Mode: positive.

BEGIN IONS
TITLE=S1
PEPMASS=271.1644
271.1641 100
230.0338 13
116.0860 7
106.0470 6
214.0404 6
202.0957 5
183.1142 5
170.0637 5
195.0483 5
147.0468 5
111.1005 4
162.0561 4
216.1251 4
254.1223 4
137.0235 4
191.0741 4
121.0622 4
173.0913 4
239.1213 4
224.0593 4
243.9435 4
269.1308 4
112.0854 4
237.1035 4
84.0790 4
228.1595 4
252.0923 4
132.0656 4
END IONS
Losses from the precursor: HNCO to 228.1595. Small ions: 173.0913 C7H13N2O3+, 132.0656 C5H10NO3+. Elutes at 2.1 min.

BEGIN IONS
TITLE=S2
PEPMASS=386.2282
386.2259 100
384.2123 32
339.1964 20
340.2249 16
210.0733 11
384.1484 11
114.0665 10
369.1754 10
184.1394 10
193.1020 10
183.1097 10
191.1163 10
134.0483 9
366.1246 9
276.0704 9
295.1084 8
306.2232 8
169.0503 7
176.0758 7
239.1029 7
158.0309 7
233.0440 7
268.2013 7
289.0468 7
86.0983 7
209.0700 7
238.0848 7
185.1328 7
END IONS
Small ions: 169.0503 C9H5N4+. Elutes at 2.1 min.

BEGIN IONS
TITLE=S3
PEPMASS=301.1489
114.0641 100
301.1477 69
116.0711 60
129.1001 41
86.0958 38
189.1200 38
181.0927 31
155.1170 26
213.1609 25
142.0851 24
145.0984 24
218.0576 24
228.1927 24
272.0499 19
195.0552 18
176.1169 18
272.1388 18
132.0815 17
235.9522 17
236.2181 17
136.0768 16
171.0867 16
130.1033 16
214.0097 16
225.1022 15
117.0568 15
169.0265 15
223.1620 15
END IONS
Small ions: 86.0958 C5H12N+. Elutes at 1.9 min.

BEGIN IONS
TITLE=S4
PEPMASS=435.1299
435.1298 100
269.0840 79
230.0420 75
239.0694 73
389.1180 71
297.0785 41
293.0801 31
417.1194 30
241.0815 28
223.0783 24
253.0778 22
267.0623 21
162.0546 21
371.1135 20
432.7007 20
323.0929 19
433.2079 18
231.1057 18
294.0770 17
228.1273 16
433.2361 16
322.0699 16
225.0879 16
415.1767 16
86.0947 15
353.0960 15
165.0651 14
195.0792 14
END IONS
Losses from the precursor: H2O to 417.1194, CH2O2 + H2O to 371.1135. Elutes at 2.1 min.

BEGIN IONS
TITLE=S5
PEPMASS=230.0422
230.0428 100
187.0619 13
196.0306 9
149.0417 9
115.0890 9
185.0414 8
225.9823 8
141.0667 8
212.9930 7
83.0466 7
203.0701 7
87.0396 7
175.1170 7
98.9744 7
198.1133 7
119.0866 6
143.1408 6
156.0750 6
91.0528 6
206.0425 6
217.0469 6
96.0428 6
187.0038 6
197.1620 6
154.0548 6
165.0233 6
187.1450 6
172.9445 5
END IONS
Composition C10H9NNaO4+; not identified further. Another ion of the same compound would help confirm this. Elutes at 2.1 min.

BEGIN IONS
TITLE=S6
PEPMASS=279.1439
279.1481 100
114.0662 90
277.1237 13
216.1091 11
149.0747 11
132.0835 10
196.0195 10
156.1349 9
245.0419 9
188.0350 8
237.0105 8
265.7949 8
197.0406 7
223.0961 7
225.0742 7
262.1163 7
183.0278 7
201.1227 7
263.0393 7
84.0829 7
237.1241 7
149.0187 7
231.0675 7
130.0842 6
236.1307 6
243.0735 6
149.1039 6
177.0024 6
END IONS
Small ions: 114.0662 C4H8N3O+. Ranked ion formulas (unconfirmed): C13H19N4O3+, score 0.10. Elutes at 2.1 min.

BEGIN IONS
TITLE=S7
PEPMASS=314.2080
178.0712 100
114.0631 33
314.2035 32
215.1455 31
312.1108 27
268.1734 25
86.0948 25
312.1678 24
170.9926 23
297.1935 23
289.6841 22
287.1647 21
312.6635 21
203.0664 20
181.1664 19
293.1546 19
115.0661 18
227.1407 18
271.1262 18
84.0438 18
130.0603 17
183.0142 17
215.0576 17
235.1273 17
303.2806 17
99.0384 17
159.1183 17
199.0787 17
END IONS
Small ions: 84.0438 C4H6NO+. Elutes at 1.9 min.

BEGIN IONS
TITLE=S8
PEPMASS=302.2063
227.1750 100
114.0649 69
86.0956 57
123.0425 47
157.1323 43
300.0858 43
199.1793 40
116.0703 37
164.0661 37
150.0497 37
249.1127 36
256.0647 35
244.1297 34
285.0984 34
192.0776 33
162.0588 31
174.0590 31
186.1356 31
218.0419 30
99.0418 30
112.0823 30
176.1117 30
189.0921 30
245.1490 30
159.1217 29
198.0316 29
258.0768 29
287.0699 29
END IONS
Losses from the precursor: C2H5NO2 to 227.1750. Small ions: 116.0703 C5H10NO2+. Elutes at 2.0 min.

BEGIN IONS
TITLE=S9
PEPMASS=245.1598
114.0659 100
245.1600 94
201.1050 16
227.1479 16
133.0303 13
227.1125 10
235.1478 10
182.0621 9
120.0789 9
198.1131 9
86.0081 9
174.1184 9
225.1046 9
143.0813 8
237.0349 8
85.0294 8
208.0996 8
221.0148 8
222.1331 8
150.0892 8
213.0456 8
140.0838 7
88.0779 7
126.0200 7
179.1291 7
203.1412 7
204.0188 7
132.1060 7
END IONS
Tentative composition C10H21N4O3+. A better scan would help confirm this. Estimated probability 0.81. Elutes at 1.9 min.
Peak assignments: 245.1600 precursor; 179.1291 C9H15N4+; 143.0813 C6H11N2O2+; 114.0659 C4H8N3O+

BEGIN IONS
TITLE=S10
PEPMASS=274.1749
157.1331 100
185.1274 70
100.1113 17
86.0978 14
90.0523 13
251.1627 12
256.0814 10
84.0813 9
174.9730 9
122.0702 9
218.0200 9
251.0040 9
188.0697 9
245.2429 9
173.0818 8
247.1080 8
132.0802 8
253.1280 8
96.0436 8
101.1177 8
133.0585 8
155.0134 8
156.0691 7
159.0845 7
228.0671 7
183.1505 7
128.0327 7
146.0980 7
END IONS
Small ions: 157.1331 C8H17N2O+, 100.1113 C6H14N+. Elutes at 2.0 min.

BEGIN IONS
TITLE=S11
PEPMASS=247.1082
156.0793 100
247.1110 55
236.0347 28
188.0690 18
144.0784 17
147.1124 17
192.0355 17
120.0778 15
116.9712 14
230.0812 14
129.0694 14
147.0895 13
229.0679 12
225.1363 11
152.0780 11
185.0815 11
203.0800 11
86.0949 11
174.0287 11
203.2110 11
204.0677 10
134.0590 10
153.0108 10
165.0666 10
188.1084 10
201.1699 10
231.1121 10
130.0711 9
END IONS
Losses from the precursor: NH3 to 230.0812. Small ions: 129.0694 C10H9+. Elutes at 2.0 min.

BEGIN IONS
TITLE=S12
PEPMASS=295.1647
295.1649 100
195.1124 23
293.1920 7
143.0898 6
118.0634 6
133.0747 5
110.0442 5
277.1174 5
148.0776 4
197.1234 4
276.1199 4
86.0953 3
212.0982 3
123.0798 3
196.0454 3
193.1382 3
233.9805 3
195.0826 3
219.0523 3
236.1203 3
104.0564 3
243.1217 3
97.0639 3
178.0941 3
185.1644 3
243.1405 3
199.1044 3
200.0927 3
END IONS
Tentative composition C15H23N2O4+. Elutes at 2.1 min.

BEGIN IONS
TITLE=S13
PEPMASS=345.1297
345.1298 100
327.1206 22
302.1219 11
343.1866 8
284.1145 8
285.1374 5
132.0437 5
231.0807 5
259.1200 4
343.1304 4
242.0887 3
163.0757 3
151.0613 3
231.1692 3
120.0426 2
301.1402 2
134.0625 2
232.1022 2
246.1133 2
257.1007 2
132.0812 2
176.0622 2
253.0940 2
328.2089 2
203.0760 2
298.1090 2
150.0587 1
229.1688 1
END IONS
Losses from the precursor: CO2 to 301.1402. Small ions: 151.0613 C6H7N4O+. Elutes at 1.9 min.

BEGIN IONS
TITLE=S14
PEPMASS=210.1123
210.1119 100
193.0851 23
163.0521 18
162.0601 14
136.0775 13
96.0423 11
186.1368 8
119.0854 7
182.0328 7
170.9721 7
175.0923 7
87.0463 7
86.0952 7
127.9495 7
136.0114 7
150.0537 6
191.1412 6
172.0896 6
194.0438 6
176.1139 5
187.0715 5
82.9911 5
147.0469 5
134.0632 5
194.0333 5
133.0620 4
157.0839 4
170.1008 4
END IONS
Composition C11H16NO3+; not identified further. Elutes at 2.0 min.

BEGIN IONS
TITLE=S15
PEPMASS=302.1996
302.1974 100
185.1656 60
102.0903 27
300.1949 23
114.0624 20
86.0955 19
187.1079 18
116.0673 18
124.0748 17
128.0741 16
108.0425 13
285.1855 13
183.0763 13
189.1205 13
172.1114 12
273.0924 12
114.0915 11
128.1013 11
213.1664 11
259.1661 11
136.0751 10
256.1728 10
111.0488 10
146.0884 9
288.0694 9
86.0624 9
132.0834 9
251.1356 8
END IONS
Small ions: 114.0915 C6H12NO+. Elutes at 1.8 min.

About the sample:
Organism or sample type: Mus musculus
Mass spectrometer: Bruker impact HD (Q-TOF)
Study design: Untargeted metabolomics of maternal and fetal samples from mice at embryonic day 15.5 in a maternal immune stimulation (MIA) pregnancy model.
Time: embryonic day 15.5
Data set: Maternal and fetal metabolites during MIA (mosue) E15.5
Keywords: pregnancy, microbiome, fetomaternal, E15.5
